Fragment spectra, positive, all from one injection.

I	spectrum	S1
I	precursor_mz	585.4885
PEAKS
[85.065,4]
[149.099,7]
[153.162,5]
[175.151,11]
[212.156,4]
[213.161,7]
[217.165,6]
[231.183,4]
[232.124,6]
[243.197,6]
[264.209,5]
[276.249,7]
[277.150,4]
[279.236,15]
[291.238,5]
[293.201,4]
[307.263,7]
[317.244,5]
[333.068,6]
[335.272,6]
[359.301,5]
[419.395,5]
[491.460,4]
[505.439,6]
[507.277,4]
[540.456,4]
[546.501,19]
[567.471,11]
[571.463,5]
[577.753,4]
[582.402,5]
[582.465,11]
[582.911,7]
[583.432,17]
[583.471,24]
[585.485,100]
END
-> Best ion formula, uncertain: C38H65O4+. A better scan would help confirm this. RT = 734 s

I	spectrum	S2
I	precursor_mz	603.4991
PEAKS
[99.082,12] C6H11O+
[109.100,17] C8H13+
[121.103,26] C9H13+
[123.117,10] C9H15+
[151.110,18]
[177.166,10] C13H21+
[200.155,12]
[219.138,14] C14H19O2+
[235.159,17]
[239.184,11]
[243.218,10]
[267.130,11]
[275.205,15] C18H27O2+
[293.248,12] C19H33O2+
[305.251,15] C20H33O2+
[307.264,10] C20H35O2+
[308.264,17]
[316.944,10]
[320.273,10]
[324.212,13]
[326.207,14]
[371.242,12]
[405.395,10]
[415.351,11]
[417.360,18] C24H49O5+
[419.391,11] C28H51O2+
[491.412,22] C31H55O4+
[561.490,12] C36H65O4+ (C2H2O lost)
[583.468,17]
[585.484,45] C38H65O4+ (H2O lost)
[586.497,12]
[587.509,10]
[600.474,24]
[601.393,17]
[601.482,100]
[603.496,45] precursor
END
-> Best ion formula, uncertain: C38H67O5+. Confidence 0.57. RT = 734 s.
Structure candidates for C38H66O5 [M+H]+, most likely first: 0.15 1-(3-hexadecanoyl-2,4,6-trihydroxyphenyl)hexadecan-1-one, CCCCCCCCCCCCCCCC(=O)c1c(O)cc(O)c(C(=O)CCCCCCCCCCCCCCC)c1O; 0.05 CCCCCCCCCCCCCCCCCC(=O)OCCOC(=O)CCCCCCc1cc(C)c(O)c(C(C)(C)C)c1; 0.80 none of these

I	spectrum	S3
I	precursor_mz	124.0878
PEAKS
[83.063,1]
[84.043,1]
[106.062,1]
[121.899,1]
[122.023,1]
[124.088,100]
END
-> Best ion formula, uncertain: C6H10N3+. A better scan would help confirm this. RT = 734 s

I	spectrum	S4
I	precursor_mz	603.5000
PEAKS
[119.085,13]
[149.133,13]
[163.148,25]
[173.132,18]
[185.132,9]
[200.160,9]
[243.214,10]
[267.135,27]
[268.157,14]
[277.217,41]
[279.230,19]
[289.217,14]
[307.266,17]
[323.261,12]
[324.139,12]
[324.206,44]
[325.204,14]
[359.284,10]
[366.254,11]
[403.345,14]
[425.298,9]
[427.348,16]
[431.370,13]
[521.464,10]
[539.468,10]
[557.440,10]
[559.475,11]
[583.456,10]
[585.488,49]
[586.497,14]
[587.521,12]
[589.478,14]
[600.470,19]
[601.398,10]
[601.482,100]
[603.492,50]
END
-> Neutral losses: H2O to 585.488. Candidate ion formulas, none certain: C33H67N2O7+ (100% of fragment height). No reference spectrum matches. RT = 734 s

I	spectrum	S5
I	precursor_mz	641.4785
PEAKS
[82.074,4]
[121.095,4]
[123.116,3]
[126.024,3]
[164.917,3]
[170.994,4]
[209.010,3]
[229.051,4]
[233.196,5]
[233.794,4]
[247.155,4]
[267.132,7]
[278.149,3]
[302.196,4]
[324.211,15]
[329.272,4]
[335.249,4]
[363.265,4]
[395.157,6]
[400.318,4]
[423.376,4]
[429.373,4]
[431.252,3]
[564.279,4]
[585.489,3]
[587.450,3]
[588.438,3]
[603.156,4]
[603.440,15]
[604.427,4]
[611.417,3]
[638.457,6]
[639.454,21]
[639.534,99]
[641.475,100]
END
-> Best ion formula, uncertain: C40H65O6+. A better scan would help confirm this. RT = 735 s

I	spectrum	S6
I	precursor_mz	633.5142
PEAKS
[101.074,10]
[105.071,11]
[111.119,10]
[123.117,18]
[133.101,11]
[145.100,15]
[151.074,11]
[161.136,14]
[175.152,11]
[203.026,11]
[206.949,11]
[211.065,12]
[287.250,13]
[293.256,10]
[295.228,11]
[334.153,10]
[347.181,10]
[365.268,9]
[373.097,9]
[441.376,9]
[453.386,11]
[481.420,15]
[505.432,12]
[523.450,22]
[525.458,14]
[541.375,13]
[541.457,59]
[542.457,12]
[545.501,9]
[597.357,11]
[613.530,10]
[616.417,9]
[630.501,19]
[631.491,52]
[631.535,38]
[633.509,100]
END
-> Best ion formula, uncertain: C39H69O6+. A better scan would help confirm this. RT = 735 s

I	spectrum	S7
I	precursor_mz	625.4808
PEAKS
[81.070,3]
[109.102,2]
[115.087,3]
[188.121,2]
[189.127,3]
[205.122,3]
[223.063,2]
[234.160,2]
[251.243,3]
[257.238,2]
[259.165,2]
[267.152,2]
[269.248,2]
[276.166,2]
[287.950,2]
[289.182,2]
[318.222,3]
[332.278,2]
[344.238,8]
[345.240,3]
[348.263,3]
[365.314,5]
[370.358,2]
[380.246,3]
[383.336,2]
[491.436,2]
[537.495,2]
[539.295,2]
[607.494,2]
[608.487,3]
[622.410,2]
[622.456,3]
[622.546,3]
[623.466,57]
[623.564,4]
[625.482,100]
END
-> Best ion formula, uncertain: C40H65O5+. A better scan would help confirm this. RT = 735 s

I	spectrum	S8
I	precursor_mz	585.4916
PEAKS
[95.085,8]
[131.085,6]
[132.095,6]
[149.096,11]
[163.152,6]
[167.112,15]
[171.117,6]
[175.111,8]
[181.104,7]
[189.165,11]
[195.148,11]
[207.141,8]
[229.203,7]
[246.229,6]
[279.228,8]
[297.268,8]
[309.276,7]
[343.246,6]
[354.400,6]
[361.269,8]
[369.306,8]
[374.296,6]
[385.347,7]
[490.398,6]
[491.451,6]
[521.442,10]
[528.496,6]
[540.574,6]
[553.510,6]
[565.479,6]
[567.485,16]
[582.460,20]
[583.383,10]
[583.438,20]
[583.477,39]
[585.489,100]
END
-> Best ion formula, uncertain: C38H65O4+. A better scan would help confirm this. RT = 736 s

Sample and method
Source: Mus musculus
Mass spectrometer: maXis
Preparation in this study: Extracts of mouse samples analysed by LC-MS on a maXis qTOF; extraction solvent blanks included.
Model: MUP-uPA
Genotype: Cd8a knockout
Data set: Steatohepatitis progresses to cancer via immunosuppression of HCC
